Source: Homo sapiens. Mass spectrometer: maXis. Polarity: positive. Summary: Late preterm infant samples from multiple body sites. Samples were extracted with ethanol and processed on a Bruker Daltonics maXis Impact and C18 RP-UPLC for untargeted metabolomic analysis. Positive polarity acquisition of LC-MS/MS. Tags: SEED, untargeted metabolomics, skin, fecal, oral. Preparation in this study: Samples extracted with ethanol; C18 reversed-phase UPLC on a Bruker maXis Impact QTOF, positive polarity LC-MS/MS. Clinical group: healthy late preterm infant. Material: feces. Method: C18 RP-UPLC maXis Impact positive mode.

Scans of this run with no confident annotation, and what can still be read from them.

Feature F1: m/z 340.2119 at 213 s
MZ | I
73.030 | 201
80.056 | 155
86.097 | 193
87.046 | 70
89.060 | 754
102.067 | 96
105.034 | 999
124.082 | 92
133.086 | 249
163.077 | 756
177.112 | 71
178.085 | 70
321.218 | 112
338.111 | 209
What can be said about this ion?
Formula candidates: C18H30NO5+ (score 0.63, explains 67%). Under C18H30NO5+: fragment formulas: 178.085 C10H12NO2+, 163.077 C10H11O2+, 105.034 C7H5O+, 87.046 C4H7O2+, 86.097 C5H12N+, 73.030 C3H5O2+.

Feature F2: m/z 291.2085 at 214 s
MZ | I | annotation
96.046 | 40 | C5H6NO+
117.058 | 31 | 
124.112 | 59 | C8H14N+
132.082 | 264 | C9H10N+
133.088 | 60 | 
134.096 | 141 | C9H12N+
150.093 | 35 | 
152.108 | 257 | C9H14NO+
160.077 | 288 | C10H10NO+
161.082 | 45 | 
170.119 | 999 | C9H16NO2+
171.122 | 76 | 
178.087 | 782 | C10H12NO2+
179.091 | 80 | 
What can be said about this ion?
Best ion formula, uncertain: C17H27N2O2+.

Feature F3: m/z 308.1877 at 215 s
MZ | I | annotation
93.070 | 66 | C7H9+
103.055 | 36 | 
121.066 | 999 | C8H9O+
122.069 | 67 | 
148.077 | 183 | C9H10NO+
151.121 | 36 | 
165.139 | 35 | 
194.082 | 70 | C10H12NO3+
222.150 | 58 | C13H20NO2+ (C4H6O2 lost)
275.216 | 31 | 
290.212 | 35 | 
291.205 | 53 | 
292.213 | 28 | 
306.206 | 58 | 
What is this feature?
C17H26NO4+; most likely C17H25NO4 as [M+H]+. No structure assigned. This scan alone may not settle the call.
Candidates for C17H25NO4 [M+H]+, with the chance of each: CCCCCC(=O)CC(NCCc1ccc(O)cc1)C(=O)O (in silico), p=15%; something else, p=85%
